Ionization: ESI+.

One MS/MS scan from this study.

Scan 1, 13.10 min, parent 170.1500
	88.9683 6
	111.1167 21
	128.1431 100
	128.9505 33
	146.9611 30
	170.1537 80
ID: No formula scored well. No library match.
